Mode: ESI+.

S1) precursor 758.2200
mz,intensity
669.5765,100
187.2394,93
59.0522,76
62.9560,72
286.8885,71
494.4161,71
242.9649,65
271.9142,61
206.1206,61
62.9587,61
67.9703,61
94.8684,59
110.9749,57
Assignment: Reads as siloxane background ion. This scan alone may not settle the call. tR 708 s.

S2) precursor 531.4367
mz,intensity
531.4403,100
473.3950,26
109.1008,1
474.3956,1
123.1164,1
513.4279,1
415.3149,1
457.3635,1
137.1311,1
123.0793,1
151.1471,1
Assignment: Ranked ion formulas (unconfirmed): C34H59O4+, score 0.50; C29H59N2O6+, score 0.42. The first would be C34H58O4 as [M+H]+. tR 684 s.

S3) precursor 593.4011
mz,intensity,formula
593.3997,100,precursor
481.2760,11,C24H42NaO8+
223.0939,4,C10H16NaO4+
209.0779,4,C9H14NaO4+
123.0412,3,
335.2177,3,C18H32NaO4+
313.2350,2,
281.1716,2,C14H26NaO4+
211.0934,2,C9H16NaO4+
183.0629,1,C7H12NaO4+
153.0527,1,C6H10NaO3+
109.1012,1,C8H13+
193.0843,1,
181.0843,1,
421.3255,1,C24H46NaO4+
363.2871,1,
137.0572,1,C6H10NaO2+
391.3186,1,
251.1257,1,
177.0886,1,C9H14NaO2+
435.3446,1,
482.2796,1,
Assignment: Tentative composition C32H58NaO8+. tR 680 s.

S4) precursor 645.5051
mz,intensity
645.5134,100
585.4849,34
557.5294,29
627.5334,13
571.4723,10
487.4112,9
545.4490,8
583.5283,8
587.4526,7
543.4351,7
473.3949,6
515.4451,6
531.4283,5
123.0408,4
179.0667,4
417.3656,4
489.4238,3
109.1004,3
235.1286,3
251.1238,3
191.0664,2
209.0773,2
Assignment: Precursor loses C2H4O2 to 585.4849. By mass alone: 109.1004 C8H13+. tR 687 s.

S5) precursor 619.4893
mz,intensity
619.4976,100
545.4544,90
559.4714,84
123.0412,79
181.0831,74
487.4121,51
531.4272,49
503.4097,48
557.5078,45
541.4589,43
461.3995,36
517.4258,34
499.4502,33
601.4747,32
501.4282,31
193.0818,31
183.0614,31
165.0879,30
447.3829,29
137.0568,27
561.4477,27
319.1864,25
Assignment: Ranked ion formulas (unconfirmed): C36H68NaO6+, score 0.15. tR 684 s.

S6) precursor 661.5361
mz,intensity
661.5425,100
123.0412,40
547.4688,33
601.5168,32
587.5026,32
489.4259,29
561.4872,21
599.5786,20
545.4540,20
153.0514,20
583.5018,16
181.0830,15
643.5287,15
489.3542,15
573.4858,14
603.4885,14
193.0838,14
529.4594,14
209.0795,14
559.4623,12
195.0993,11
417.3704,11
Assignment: Ranked ion formulas (unconfirmed): C39H74NaO6+, score 0.12. Precursor loses H2O to 643.5287, C2H4O2 to 601.5168. tR 715 s.

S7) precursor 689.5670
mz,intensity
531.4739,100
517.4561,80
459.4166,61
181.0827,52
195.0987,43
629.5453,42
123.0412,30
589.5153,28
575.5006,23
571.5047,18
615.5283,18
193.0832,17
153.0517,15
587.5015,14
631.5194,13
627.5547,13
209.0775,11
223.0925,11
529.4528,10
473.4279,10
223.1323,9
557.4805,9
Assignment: Precursor loses C2H4O2 to 629.5453. tR 719 s.

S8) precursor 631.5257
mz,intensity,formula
531.4731,100,
517.4574,96,
631.5278,71,precursor
459.4153,65,
573.4835,22,
123.0413,19,
571.5079,13,
417.3695,8,
557.4905,6,
153.0515,5,C6H10NaO3+
515.4476,5,
125.0208,5,C4H6NaO3+
373.3414,5,C24H46NaO+
137.0567,5,C6H10NaO2+
529.4613,4,
247.2044,4,
513.4634,4,
205.1566,3,
459.3506,3,
195.0636,3,
331.2975,3,
613.5063,3,
Assignment: Tentative composition C38H72NaO5+. tR 713 s.

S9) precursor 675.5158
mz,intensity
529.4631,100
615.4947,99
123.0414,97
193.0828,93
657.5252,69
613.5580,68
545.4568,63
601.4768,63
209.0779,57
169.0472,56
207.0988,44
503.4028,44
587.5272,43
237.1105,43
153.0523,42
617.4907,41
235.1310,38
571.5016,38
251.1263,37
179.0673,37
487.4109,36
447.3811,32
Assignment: Ranked ion formulas (unconfirmed): C39H72NaO7+, score 0.14. Precursor loses C2H4O2 to 615.4947. tR 693 s.

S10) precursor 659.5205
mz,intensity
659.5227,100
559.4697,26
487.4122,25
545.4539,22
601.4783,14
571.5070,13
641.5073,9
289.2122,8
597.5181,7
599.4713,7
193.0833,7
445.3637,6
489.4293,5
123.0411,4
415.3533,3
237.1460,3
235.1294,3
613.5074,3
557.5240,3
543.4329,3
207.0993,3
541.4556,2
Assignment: Ranked ion formulas (unconfirmed): C39H72NaO6+, score 0.18. Precursor loses H2O to 641.5073. tR 686 s.

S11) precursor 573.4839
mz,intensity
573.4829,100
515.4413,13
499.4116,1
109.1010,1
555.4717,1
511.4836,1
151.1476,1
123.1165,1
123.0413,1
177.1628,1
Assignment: Ranked ion formulas (unconfirmed): C37H65O4+, score 0.85; C35H66NaO4+, score 0.11. The first would be C37H64O4 as [M+H]+. If C37H65O4+: fragment formulas: 555.4717 C37H63O3+, 515.4413 C34H59O3+, 511.4836 C36H63O+, 499.4116 C33H55O3+, 177.1628 C13H21+, 151.1476 C11H19+, 123.1165 C9H15+, 109.1010 C8H13+. tR 720 s.

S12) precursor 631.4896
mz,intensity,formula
631.4898,100,precursor
543.4745,31,
569.4872,10,C36H66NaO3+ (loss of CH2O3)
525.4621,9,
613.4753,9,C37H66NaO5+ (loss of H2O)
111.0047,7,C3H4NaO3+
573.4894,6,C37H65O4+ (loss of H3NaO2)
571.4562,4,
209.0768,4,C9H14NaO4+
551.4811,4,C36H64NaO2+ (loss of CH4O4)
193.0829,3,C9H14NaO3+
123.0412,3,
587.4924,3,
595.4634,3,
109.1006,2,C8H13+
223.0931,2,C10H16NaO4+
447.3796,2,
123.1161,2,C9H15+
557.4471,2,
249.1086,2,C12H18NaO4+
195.0991,2,C9H16NaO3+
69.0702,2,C5H9+
Assignment: Ion C37H68NaO6+, likely [M+Na]+ of C37H68O6; structure open. tR 677 s.

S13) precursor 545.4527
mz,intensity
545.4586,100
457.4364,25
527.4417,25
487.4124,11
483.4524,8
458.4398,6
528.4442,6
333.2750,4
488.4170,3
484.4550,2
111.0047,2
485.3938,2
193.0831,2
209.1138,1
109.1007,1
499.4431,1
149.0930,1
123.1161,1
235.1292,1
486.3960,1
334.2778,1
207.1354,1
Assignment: Ranked ion formulas (unconfirmed): C30H61N2O6+, score 0.74; C33H62NaO4+, score 0.19. The first would be C30H60N2O6 as [M+H]+. If C30H61N2O6+: fragment formulas: 527.4417 C30H59N2O5+, 487.4124 C27H55N2O5+, 485.3938 C27H53N2O5+, 483.4524 C29H59N2O3+, 457.4364 C27H57N2O3+, 333.2750 C17H37N2O4+, 209.1138 C7H17N2O5+. Precursor loses H2O to 527.4417. tR 685 s.

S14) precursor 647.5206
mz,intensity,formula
489.4269,100,
475.4113,77,
417.3692,55,
181.0830,50,C8H14NaO3+
123.0413,29,
195.0987,21,C9H16NaO3+
587.5029,20,
533.4556,15,
529.4589,14,
547.4733,12,C35H63O4+
193.0834,8,C9H14NaO3+
573.4431,7,
629.5156,6,
137.0566,6,C6H10NaO2+
153.0521,6,C6H10NaO3+
223.0934,6,C10H16NaO4+
179.0674,5,C8H12NaO3+
585.5076,5,C35H69O6+ (loss of C3H3Na)
209.0779,5,C9H14NaO4+
589.4747,5,C35H66NaO5+ (loss of C3H6O)
545.4498,5,C33H62NaO4+
251.1249,4,C12H20NaO4+
Assignment: Ion C38H72NaO6+, likely [M+Na]+ of C38H72O6; structure open. tR 679 s.

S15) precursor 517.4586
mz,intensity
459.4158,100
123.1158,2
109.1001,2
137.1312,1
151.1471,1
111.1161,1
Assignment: Ranked ion formulas (unconfirmed): C34H61O3+, score 0.79. The first would be C34H60O3 as [M+H]+. tR 711 s.

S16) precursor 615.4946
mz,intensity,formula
615.4954,100,precursor
527.4791,36,
597.4859,13,C37H66NaO4+ (loss of H2O)
553.4944,12,C36H66NaO2+ (loss of CH2O3)
89.0592,2,
133.0849,2,
109.1004,2,C8H13+
569.4807,2,
555.4583,2,
557.4485,2,C34H62NaO4+ (loss of C3H6O)
513.4568,2,
555.4298,2,
403.3152,1,C24H44NaO3+
571.4868,1,
405.3325,1,
541.4152,1,
95.0848,1,
123.1157,1,
373.3060,1,
90.0231,1,
507.7002,1,
458.3955,1,
Assignment: Ion C37H68NaO5+, likely [M+Na]+ of C37H68O5; structure open. tR 692 s.
Ranked candidates for C37H68O5 [M+Na]+: reticulation-1, CCCCCCCCCCCCC(O)C1CCC(C(O)CCCCCCCCCCCCCCC2=CC(C)OC2=O)O1, p=0.09; CCCCCCCCCCCCC=CCCC(O)C(O)CCCCCCC(O)CCCCCCCC1=CC(C)OC1=O, p=0.09; CCCCCCC=CCCCCCCCC(=O)C(O)(C(=O)CCCCCCCC=CCCCCCCCC)C(O)CO, p=0.05; uvariamicin-I, CCCCCCCCCCCCCCC(O)C1CCC(C(O)CCCCCCCCCCCCC2=CC(C)OC2=O)O1, p=0.03; other, p=0.74

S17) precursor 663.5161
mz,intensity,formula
489.4271,100,
475.4117,79,
417.3704,61,
123.0412,49,
495.2647,36,
431.3858,26,
137.0568,23,C6H10NaO2+
197.0774,22,C8H14NaO4+
545.4523,19,
603.4898,16,C36H68NaO5+ (loss of C2H4O2)
193.0831,15,C9H14NaO3+
181.0832,15,C8H14NaO3+
153.0520,14,C6H10NaO3+
551.3267,13,
447.3791,12,
237.1099,12,
69.0444,11,
221.1139,11,C11H18NaO3+
389.3380,11,
165.0883,11,C8H14NaO2+
589.4700,10,
211.0936,10,C9H16NaO4+
Assignment: Tentative composition C38H72NaO7+. Another ion of the same compound would help confirm this. tR 674 s.

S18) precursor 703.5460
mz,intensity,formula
417.3694,100,
643.5316,96,C41H71O5+ (loss of H5NaO2)
123.0414,87,
475.4107,82,
489.4265,62,
645.5231,55,
193.0826,54,C9H14NaO3+
153.0514,47,C6H10NaO3+
207.0974,47,C10H16NaO3+
237.1081,44,C11H18NaO4+
629.5165,42,C40H69O5+ (loss of CH7NaO2)
641.5650,39,
585.4773,39,
277.1770,38,C15H26NaO3+
181.0826,37,C8H14NaO3+
177.0874,37,C9H14NaO2+
615.5555,37,C37H75O6+ (loss of C4HNaO)
573.4816,36,C35H66NaO4+
179.0668,33,C8H12NaO3+
515.4405,32,C32H60NaO3+
223.0920,30,C10H16NaO4+
545.4518,30,
Assignment: Tentative composition C41H76NaO7+. This scan alone may not settle the call. tR 718 s.

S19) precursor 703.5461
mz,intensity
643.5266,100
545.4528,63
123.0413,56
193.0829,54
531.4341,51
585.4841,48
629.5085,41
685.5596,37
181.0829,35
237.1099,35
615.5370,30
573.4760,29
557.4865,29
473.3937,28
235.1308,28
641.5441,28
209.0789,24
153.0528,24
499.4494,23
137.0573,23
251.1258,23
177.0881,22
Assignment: Precursor loses C2H4O2 to 643.5266, C6H10O4 to 557.4865. tR 697 s.

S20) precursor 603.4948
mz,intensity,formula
603.4958,100,precursor
515.4808,30,
585.4826,15,C36H66NaO4+ (loss of H2O)
541.4960,14,C35H66NaO2+ (loss of CH2O3)
545.4548,11,
543.4328,8,
193.0835,5,C9H14NaO3+
527.4424,5,
123.0409,4,
473.3961,3,C29H54NaO3+
181.0830,3,C8H14NaO3+
457.4346,3,C30H58NaO+
153.0513,2,C6H10NaO3+
207.0986,2,C10H16NaO3+
279.1539,2,C14H24NaO4+
375.3194,2,
123.1156,2,C9H15+
417.3684,2,C26H50NaO2+
531.4290,2,
557.4770,2,
529.4214,2,C32H58NaO4+ (loss of C4H10O)
499.4437,2,C32H60NaO2+
Assignment: Ion C36H68NaO5+, likely [M+Na]+ of C36H68O5; structure open. tR 693 s.

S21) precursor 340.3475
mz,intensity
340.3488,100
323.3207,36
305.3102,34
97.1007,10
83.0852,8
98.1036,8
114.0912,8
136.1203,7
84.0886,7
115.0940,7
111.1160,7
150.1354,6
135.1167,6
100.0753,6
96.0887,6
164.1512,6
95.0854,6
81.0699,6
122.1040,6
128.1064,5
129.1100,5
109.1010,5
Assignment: Precursor loses NH3 to 323.3207, H2O + NH3 to 305.3102. By mass alone: 135.1167 C10H15+, 111.1160 C8H15+, 109.1010 C8H13+, 97.1007 C7H13+, 95.0854 C7H11+, 83.0852 C6H11+, 81.0699 C6H9+. tR 691 s.

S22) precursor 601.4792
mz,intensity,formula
601.4784,100,precursor
513.4624,19,
583.4681,6,C36H64NaO4+ (loss of H2O)
539.4780,6,C35H64NaO2+ (loss of CH2O3)
514.4657,4,
584.4702,2,
540.4813,1,
543.4429,1,
209.0738,1,
555.4746,1,C35H64NaO3+ (loss of CH2O2)
541.4200,1,C33H58NaO4+ (loss of C3H8O)
123.0378,1,
473.3975,1,
193.0786,1,
Assignment: Tentative composition C36H66NaO5+. tR 682 s.

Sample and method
Acquired on: LTQ Orbitrap Elite
Study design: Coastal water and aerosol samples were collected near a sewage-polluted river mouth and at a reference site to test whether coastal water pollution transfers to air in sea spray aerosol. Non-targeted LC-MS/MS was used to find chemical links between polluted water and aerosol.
Run type: standard
Material: sea spray aerosol on filter
Title: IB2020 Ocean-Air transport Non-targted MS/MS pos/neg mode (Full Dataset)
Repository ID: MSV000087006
